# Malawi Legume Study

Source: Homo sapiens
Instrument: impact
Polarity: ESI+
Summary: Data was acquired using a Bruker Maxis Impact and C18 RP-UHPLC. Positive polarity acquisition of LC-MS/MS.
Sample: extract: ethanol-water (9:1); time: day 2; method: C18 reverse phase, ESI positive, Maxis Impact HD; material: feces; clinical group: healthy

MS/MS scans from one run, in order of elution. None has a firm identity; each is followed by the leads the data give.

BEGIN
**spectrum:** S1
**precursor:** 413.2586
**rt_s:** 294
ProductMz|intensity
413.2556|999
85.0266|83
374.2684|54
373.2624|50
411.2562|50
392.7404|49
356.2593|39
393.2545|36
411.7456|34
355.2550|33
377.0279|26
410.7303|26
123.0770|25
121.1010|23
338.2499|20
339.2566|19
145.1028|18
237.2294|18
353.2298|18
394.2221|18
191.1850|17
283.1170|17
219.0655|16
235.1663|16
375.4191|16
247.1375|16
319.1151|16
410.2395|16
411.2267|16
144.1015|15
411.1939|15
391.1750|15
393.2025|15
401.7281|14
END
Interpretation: Precursor loses C2H2O3 to 339.2566. Small ions: 121.1010 C9H13+.

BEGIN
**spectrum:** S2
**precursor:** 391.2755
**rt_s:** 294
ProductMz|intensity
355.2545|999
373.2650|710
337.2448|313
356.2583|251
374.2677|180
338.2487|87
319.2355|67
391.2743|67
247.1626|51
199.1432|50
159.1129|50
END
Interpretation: Precursor loses H2O to 373.2650, 2 H2O to 355.2545, 3 H2O to 337.2448.

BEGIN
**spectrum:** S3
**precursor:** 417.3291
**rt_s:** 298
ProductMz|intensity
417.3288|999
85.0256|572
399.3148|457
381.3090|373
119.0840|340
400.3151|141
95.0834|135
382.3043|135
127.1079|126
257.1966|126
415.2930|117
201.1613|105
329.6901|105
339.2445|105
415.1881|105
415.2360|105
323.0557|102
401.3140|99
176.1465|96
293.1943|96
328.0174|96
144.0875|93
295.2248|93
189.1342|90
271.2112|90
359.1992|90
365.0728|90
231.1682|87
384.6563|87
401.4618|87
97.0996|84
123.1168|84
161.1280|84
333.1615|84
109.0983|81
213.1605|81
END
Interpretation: Ion formula probably C22H45N2O5+. This scan alone may not settle the call.

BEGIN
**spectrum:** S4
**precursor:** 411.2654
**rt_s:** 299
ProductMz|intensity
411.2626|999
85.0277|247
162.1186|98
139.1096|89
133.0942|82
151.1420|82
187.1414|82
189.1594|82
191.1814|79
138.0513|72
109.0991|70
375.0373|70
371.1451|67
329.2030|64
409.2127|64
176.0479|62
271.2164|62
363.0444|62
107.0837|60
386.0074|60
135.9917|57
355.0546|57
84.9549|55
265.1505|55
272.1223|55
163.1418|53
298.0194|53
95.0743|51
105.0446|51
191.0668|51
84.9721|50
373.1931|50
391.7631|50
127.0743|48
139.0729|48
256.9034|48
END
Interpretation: Small ions: 105.0446 C6H5N2+, 85.0277 C4H5O2+.

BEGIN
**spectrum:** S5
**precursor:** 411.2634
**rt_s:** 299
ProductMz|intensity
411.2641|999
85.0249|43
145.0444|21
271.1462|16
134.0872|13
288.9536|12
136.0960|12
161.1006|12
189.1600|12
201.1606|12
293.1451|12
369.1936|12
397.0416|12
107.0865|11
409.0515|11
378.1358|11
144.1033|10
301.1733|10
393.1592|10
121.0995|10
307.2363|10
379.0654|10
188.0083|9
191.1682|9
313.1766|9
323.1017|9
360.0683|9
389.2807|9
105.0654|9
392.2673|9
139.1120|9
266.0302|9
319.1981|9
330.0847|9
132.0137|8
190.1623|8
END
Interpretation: Small ions: 139.1120 C9H15O+, 136.0960 C5H14NO3+, 105.0654 C3H9N2O2+.

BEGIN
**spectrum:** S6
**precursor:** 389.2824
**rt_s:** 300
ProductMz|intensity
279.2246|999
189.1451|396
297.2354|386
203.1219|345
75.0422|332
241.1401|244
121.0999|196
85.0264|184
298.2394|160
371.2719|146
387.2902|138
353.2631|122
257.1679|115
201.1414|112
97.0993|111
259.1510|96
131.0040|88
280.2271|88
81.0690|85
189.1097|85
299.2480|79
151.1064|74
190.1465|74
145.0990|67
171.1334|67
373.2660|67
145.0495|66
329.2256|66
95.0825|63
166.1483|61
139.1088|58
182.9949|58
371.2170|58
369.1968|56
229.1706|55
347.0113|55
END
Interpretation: Precursor loses H2O to 371.2719. Small ions: 151.1064 C5H15N2O3+, 81.0690 C6H9+.

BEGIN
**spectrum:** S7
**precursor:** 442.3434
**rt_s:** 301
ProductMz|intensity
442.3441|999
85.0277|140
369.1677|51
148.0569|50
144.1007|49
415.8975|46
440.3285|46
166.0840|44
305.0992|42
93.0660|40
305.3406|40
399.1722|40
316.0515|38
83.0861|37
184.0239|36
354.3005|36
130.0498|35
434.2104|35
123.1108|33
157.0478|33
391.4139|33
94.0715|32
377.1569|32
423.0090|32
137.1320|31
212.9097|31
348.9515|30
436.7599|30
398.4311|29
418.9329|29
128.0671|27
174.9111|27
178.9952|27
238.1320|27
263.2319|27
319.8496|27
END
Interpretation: Small ions: 137.1320 C10H17+, 130.0498 C5H8NO3+, 85.0277 C4H5O2+, 83.0861 C6H11+.

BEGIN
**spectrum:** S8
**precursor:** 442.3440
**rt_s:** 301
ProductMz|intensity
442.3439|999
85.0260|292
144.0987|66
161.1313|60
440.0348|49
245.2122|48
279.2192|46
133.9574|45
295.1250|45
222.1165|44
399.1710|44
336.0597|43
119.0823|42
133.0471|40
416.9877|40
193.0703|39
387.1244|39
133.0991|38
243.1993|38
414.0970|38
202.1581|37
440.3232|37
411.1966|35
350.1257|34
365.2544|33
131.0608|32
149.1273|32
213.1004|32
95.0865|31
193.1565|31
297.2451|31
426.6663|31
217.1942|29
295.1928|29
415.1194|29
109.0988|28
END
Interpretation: Candidate ion formulas, none certain: C23H50NNaO3P+, score 0.08. Small ions: 161.1313 C12H17+, 149.1273 C6H17N2O2+.

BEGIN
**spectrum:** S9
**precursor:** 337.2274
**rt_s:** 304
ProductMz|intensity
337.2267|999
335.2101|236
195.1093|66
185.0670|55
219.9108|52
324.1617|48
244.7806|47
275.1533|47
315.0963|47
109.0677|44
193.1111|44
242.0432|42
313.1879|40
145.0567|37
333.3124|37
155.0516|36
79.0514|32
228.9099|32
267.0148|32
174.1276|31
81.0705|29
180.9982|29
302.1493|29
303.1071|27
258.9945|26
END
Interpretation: Small ions: 174.1276 C12H16N+, 81.0705 C6H9+.

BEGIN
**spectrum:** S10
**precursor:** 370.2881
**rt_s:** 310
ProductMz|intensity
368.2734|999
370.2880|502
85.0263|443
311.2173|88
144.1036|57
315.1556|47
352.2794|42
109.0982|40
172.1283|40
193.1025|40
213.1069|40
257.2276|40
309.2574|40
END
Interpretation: Candidate ion formulas, none certain: C20H40N3OS+, score 0.17.

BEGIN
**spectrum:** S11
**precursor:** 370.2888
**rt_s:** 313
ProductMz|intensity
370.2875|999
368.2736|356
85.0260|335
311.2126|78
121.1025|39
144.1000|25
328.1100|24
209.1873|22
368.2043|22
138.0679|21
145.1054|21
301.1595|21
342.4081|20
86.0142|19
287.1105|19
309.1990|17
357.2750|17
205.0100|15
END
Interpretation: Candidate ion formulas, none certain: C20H40N3OS+, score 0.21.

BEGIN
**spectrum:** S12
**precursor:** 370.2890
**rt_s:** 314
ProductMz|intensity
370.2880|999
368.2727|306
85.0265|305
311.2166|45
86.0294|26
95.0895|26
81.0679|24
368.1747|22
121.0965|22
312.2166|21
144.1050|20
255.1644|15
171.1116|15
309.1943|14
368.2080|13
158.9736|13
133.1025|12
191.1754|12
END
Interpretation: Precursor loses C3H9N to 311.2166. Small ions: 121.0965 C4H13N2O2+.

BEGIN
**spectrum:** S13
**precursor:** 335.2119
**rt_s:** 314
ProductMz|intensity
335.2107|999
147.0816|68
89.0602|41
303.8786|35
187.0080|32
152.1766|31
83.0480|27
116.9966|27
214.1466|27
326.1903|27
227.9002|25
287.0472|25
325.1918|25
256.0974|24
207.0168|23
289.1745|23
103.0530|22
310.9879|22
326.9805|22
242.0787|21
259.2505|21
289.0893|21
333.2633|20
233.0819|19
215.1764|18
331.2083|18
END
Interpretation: Ion formula probably C22H27N2O+.

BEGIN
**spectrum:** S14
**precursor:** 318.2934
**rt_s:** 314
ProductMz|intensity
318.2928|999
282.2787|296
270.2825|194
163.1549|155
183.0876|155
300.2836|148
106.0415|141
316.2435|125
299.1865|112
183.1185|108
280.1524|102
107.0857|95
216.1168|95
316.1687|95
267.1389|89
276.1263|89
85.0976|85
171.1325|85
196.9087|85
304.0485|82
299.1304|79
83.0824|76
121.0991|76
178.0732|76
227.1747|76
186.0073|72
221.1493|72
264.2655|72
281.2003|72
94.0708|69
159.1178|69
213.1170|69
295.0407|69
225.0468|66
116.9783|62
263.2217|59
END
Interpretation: Precursor loses H2O to 300.2836. Small ions: 107.0857 C8H11+.

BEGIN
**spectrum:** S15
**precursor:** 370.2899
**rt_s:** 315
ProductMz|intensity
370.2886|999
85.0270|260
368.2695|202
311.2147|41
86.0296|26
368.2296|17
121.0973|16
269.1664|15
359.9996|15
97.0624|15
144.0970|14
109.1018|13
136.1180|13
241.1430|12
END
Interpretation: Precursor loses C3H9N to 311.2147. Small ions: 109.1018 C8H13+.

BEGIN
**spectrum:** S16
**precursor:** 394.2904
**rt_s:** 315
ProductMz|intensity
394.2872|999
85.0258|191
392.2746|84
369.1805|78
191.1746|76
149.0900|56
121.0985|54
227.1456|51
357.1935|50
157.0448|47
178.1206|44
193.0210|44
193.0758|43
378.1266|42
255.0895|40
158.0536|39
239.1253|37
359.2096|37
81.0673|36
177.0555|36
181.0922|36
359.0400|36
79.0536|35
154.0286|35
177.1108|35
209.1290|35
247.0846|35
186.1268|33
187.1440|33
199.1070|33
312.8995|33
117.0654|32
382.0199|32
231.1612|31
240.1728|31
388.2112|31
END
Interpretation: Small ions: 117.0654 C4H9N2O2+, 79.0536 C6H7+.
